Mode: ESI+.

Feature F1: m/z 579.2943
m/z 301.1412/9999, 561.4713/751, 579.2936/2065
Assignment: Tentative composition C32H44NaO8+. RT 183 s.
Peaks:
579.2936 precursor
301.1412 C16H22NaO4+

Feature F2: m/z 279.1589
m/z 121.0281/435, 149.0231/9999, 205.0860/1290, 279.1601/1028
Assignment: C16H23O4+; most likely C16H22O4 as [M+H]+. No structure assigned. Likely class: Benzene and substituted derivatives. RT 184 s.
Chance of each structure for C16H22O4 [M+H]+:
38% Dibutyl phthalate, CCCCOC(=O)c1ccccc1C(=O)OCCCC
8% Diisobutyl phthalate, CC(C)COC(=O)c1ccccc1C(=O)OCC(C)C
6% Octyl hydrogen phthalate, CCCCCCCCOC(=O)c1ccccc1C(=O)O
3% Butyl isobutyl phthalate, CCCCOC(=O)c1ccccc1C(=O)OCC(C)C
45% something else
Peaks:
279.1601 precursor
205.0860 C12H13O3+ (C4H10O lost)
149.0231 C8H5O3+
121.0281 C7H5O2+

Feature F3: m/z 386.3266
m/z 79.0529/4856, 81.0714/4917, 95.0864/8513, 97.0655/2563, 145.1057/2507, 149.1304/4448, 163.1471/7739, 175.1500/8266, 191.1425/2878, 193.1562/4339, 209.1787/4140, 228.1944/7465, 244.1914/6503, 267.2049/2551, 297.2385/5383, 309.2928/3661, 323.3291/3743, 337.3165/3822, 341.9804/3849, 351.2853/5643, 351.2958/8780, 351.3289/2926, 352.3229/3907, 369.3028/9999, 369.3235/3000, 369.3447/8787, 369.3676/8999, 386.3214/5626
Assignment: Tentative composition C22H44NO4+. RT 185 s.

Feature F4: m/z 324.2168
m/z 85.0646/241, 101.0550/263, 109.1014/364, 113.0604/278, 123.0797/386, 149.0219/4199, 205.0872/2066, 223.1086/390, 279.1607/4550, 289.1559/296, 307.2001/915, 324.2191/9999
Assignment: By mass alone: 113.0604 C6H9O2+, 109.1014 C8H13+. RT 189 s.

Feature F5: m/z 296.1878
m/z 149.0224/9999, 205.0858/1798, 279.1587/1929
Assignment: Tentatively Dibutyl phthalate, CCCCOC(=O)c1ccccc1C(=O)OCCCC or a related isomer (C16H22O4, [M+NH4]+). This scan alone may not settle the call. RT 191 s.
Chance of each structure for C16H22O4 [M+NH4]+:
67% Dibutyl phthalate, CCCCOC(=O)c1ccccc1C(=O)OCCCC
33% something else
Peaks:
279.1587 C16H23O4+ (NH3 lost)
149.0224 C8H5O3+

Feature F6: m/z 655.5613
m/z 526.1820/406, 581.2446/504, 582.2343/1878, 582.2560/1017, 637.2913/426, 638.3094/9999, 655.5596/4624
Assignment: Ion formula C38H75N2O6+; adduct and structure open. Another ion of the same compound would help confirm this. Some main peaks are unassigned, so the spectrum may be mixed. RT 193 s.

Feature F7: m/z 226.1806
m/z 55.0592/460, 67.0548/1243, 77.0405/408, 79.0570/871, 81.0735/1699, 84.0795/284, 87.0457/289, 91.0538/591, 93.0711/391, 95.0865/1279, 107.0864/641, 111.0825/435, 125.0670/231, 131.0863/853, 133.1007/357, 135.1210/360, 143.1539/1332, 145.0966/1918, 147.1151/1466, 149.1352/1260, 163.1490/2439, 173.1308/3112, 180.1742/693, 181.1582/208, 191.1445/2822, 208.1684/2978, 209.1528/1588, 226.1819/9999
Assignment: Precursor loses NH3 to 209.1528, CH2O2 to 180.1742. By mass alone: 107.0864 C8H11+, 67.0548 C5H7+. RT 197 s.

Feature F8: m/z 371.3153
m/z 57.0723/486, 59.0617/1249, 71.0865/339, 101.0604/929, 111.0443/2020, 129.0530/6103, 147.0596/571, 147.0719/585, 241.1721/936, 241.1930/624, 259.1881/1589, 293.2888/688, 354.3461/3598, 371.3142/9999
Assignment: Tentative composition C22H43O4+. The call may need more than this one scan. RT 217 s.

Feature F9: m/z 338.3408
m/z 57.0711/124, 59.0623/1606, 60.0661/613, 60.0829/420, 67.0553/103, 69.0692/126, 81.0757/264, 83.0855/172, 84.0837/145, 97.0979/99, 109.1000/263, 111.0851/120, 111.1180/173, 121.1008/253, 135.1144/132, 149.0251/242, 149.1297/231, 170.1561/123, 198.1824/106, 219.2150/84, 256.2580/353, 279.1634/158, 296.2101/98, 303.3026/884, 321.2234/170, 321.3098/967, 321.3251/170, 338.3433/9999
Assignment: Tentative composition C22H44NO+. RT 228 s.

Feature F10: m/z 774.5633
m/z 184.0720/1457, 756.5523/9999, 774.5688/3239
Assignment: Likely the lipid PC 34:2;O (C42H80NO9P, [M+H]+). RT 242 s.
Peaks:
774.5688 precursor
756.5523 C42H79NO8P+ (H2O lost)
184.0720 C9H12O4+•

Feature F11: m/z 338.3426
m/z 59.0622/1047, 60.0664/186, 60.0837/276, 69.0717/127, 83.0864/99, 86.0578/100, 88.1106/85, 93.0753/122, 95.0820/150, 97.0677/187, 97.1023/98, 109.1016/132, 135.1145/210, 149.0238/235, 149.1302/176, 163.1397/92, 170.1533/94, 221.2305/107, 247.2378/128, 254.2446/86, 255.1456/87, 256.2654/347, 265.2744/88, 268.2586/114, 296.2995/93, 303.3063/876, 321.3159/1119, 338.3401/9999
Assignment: Ion formula C22H44NO+; adduct and structure open. RT 261 s.

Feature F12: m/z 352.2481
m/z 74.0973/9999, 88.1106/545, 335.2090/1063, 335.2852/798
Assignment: Ion formula C20H34NO4+; adduct and structure open. This scan alone may not settle the call. RT 261 s.
Peaks:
74.0973 C4H12N+

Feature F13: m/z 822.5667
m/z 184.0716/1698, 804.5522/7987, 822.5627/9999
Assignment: Likely the lipid PC 38:6;O (C46H80NO9P, [M+H]+). RT 262 s.
Peaks:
822.5627 precursor
804.5522 C46H79NO8P+ (H2O lost)

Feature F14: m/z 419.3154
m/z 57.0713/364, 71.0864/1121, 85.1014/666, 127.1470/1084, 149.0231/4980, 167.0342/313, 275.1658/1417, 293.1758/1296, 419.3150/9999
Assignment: Likely Diisononyl phthalate, CC(C)CCCCCCOC(=O)c1ccccc1C(=O)OCCCCCCC(C)C or a close isomer (C26H42O4, [M+H]+). RT 278 s.
Chance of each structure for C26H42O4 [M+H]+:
76% Diisononyl phthalate, CC(C)CCCCCCOC(=O)c1ccccc1C(=O)OCCCCCCC(C)C
8% Bis(3,5,5-trimethylhexyl) phthalate, CC(CCOC(=O)c1ccccc1C(=O)OCCC(C)CC(C)(C)C)CC(C)(C)C
16% something else
Peaks:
419.3150 precursor
293.1758 C17H25O4+
167.0342 C8H7O4+
149.0231 C8H5O3+
85.1014 C6H13+
71.0864 C5H11+

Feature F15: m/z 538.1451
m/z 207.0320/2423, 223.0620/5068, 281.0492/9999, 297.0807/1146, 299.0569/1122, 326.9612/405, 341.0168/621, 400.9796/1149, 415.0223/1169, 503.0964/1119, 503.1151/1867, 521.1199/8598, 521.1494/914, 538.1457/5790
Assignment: Likely siloxane background ion. RT 281 s.

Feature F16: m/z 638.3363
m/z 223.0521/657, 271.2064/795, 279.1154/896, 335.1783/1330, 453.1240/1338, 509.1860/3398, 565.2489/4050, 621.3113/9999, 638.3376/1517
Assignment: Tentative composition C33H54NO7P2+. RT 287 s.
Chance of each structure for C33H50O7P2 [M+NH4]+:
39% CC(C)(C)c1ccc(OP2OCC3(CO2)COP(=O)(Oc2ccc(C(C)(C)C)cc2C(C)(C)C)OC3)c(C(C)(C)C)c1
61% something else
Peaks:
638.3376 precursor
621.3113 C33H51O7P2+ (NH3 lost)
565.2489 C29H43O7P2+ (C4H11N lost)
509.1860 C25H35O7P2+
453.1240 C21H27O7P2+
271.2064 C19H27O+
223.0521 C11H12O3P+

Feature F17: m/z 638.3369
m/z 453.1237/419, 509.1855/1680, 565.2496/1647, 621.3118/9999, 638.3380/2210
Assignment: Tentative composition C33H54NO7P2+. RT 298 s.
Chance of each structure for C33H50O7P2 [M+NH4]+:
39% CC(C)(C)c1ccc(OP2OCC3(CO2)COP(=O)(Oc2ccc(C(C)(C)C)cc2C(C)(C)C)OC3)c(C(C)(C)C)c1
61% something else
Peaks:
638.3380 precursor
621.3118 C33H51O7P2+ (NH3 lost)
565.2496 C29H43O7P2+ (C4H11N lost)
509.1855 C25H35O7P2+
453.1237 C21H27O7P2+

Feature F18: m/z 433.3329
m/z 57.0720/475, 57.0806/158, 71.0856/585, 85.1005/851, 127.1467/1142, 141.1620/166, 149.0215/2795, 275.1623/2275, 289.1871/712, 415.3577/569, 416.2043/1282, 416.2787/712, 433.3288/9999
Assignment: Ion formula C27H45O4+; adduct and structure open. This scan alone may not settle the call. RT 313 s.

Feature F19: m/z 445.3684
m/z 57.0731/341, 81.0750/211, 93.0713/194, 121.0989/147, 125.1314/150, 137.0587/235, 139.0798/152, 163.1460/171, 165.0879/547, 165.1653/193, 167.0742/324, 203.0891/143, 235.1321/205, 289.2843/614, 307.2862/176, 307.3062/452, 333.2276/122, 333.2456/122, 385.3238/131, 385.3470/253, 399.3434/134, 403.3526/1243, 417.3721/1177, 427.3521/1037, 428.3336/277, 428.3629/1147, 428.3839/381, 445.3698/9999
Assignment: Tentative composition C29H49O3+. RT 313 s.

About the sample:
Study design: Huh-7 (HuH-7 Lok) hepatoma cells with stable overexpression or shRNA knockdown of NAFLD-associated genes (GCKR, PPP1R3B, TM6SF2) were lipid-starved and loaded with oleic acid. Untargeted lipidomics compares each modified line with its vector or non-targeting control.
Method: positive mode QTOF lipidomics
Run type: pooled QC
Data set: Metabolomics Workbench ST000678 - GNPS - Functional genomics study on Non Alcoholic fatty liver disease (NAFLD)
